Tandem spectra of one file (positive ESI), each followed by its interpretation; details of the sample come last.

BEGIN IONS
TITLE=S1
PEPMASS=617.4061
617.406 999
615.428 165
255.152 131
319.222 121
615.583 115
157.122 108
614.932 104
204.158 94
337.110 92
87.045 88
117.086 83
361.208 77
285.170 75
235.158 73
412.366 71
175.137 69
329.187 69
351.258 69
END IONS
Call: Tentative composition C36H57O8+. A better scan would help confirm this. RT = 8.5 min

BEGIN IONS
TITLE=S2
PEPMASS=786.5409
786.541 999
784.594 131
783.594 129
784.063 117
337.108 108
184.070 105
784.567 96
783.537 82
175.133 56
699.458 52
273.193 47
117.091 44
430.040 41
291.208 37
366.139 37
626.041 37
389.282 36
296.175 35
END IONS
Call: Tentative composition C46H77NO7P+. A better scan would help confirm this. RT = 8.5 min

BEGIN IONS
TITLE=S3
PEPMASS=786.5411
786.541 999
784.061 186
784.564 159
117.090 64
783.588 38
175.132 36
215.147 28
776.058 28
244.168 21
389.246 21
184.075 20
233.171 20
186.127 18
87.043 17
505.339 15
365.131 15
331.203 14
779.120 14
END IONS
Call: Tentative composition C46H77NO7P+. A better scan would help confirm this. RT = 8.5 min

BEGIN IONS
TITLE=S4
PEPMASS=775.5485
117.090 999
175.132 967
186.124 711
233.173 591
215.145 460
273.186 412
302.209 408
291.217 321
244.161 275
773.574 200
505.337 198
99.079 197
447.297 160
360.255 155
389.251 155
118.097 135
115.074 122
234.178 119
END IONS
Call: Small ions: 118.097 C4H12N3O+. RT = 8.5 min

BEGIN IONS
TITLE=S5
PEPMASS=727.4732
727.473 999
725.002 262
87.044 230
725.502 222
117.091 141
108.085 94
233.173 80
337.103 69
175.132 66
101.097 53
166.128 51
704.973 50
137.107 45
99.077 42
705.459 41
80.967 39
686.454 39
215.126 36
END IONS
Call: Small ions: 137.107 C8H13N2+, 87.044 C4H7O2+. RT = 8.5 min

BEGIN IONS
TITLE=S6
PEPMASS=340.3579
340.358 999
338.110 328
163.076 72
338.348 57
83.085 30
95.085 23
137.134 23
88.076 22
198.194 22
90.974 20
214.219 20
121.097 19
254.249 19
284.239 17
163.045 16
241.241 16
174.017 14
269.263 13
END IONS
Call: Tentative composition C22H46NO+. RT = 8.6 min

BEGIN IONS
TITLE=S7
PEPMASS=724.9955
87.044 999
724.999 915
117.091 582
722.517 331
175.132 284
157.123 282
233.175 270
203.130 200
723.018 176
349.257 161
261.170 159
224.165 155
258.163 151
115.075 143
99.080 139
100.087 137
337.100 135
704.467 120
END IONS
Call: Small ions: 157.123 C9H17O2+, 87.044 C4H7O2+. RT = 8.6 min

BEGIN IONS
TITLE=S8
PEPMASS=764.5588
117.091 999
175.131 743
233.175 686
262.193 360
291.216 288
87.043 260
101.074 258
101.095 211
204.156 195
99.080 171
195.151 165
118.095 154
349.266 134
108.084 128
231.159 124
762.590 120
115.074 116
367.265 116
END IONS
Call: A weak lead: PC O-36:6, C44H78NO7P, [M+H]+. A better scan would help confirm this. (p = 0.69). RT = 8.6 min.
Fragment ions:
233.175 = C12H25O4+
231.159 = C12H23O4+
117.091 = C6H13O2+
115.074 = C6H11O2+
101.095 = C6H13O+
99.080 = C6H11O+
87.043 = C4H7O2+

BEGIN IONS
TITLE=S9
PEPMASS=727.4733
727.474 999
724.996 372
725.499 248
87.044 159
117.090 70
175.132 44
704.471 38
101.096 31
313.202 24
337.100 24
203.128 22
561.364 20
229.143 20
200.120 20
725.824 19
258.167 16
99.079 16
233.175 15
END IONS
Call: Small ions: 101.096 C6H13O+, 87.044 C4H7O2+. RT = 8.6 min

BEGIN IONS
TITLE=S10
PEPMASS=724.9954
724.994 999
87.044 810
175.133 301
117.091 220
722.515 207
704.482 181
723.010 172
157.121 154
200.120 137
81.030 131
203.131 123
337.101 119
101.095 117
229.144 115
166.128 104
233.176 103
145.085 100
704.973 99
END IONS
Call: Small ions: 117.091 C6H13O2+, 87.044 C4H7O2+. RT = 8.6 min

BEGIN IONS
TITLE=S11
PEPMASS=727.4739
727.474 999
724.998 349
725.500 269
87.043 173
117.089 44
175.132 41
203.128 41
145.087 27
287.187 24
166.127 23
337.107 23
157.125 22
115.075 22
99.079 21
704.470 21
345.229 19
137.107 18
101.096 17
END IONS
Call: Small ions: 137.107 C8H13N2+, 87.043 C4H7O2+. RT = 8.6 min

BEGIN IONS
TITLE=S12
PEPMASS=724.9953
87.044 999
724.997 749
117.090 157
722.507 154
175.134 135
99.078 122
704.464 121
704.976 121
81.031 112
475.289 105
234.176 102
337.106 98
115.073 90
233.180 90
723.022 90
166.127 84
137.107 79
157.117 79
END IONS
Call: Small ions: 137.107 C8H13N2+, 87.044 C4H7O2+. RT = 8.6 min

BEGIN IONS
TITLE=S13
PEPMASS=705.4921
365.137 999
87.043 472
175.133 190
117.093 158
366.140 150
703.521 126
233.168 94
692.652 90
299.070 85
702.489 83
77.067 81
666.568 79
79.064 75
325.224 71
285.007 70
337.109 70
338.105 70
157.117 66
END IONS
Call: Small ions: 87.043 C4H7O2+. RT = 8.6 min

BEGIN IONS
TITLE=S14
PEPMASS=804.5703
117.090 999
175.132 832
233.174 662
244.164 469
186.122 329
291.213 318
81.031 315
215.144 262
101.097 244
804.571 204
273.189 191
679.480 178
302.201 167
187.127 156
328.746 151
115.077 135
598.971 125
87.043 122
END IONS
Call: Small ions: 101.097 C6H13O+, 87.043 C4H7O2+. RT = 8.7 min

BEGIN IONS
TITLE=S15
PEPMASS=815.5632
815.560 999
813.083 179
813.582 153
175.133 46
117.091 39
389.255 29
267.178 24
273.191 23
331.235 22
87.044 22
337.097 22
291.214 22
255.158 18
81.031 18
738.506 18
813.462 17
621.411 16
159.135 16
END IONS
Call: Small ions: 117.091 C6H13O2+, 87.044 C4H7O2+. RT = 8.7 min

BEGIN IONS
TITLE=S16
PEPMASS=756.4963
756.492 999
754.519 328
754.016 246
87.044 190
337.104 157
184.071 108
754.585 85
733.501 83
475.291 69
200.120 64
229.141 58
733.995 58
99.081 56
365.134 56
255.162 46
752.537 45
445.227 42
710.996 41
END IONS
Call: Small ions: 99.081 C6H11O+, 87.044 C4H7O2+. RT = 8.7 min

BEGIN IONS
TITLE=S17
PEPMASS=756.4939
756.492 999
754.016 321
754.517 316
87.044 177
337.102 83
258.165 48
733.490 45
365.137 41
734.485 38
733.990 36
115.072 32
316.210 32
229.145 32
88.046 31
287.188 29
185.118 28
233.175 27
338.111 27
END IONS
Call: Tentative composition C40H70NO12+. A better scan would help confirm this. RT = 8.7 min

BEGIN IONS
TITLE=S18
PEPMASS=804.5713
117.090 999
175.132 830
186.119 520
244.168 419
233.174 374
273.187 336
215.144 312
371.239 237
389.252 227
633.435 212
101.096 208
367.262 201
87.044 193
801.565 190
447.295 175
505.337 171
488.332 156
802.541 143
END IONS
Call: Small ions: 101.096 C6H13O+, 87.044 C4H7O2+. RT = 8.7 min

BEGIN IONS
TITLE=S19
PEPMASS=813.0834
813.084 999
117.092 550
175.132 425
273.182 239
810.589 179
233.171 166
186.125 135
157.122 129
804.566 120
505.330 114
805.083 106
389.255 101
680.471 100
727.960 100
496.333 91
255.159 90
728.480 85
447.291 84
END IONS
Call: Small ions: 117.092 C6H13O2+. RT = 8.7 min

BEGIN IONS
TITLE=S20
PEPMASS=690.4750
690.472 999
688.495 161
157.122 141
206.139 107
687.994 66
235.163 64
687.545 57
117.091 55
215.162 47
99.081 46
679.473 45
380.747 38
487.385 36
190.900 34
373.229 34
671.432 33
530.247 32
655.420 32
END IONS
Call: Small ions: 157.122 C9H17O2+, 117.091 C6H13O2+, 99.081 C6H11O+. RT = 8.7 min

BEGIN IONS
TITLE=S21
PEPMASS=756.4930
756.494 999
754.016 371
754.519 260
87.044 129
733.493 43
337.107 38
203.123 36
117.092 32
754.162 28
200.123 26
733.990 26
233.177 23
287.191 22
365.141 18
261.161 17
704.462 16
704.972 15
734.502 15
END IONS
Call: Small ions: 117.092 C6H13O2+, 87.044 C4H7O2+. RT = 8.7 min

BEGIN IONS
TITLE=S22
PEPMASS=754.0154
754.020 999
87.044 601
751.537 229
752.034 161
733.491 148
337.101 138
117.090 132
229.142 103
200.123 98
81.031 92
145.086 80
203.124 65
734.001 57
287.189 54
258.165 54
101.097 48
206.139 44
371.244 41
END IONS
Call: Small ions: 145.086 C7H13O3+, 87.044 C4H7O2+. RT = 8.7 min

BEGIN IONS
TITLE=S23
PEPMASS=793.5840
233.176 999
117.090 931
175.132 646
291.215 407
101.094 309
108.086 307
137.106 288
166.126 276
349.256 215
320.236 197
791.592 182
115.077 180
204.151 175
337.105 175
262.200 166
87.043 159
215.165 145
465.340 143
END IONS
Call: Small ions: 137.106 C8H13N2+. RT = 8.7 min

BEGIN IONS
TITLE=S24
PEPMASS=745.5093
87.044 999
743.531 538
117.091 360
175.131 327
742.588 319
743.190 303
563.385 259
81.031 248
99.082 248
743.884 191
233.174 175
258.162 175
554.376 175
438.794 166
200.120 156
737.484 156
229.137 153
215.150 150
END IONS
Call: Small ions: 117.091 C6H13O2+, 87.044 C4H7O2+. RT = 8.8 min

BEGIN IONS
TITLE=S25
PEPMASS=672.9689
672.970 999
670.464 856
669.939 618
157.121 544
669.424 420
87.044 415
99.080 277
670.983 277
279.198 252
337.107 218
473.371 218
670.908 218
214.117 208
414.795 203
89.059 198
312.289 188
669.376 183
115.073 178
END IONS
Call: Small ions: 89.059 C4H9O2+, 87.044 C4H7O2+. Possible markers: 89.059 (polyethylene glycol unit). RT = 8.8 min

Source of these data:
MS platform: maXis
Run type: blank
Title: Danone fermentation study
Accession: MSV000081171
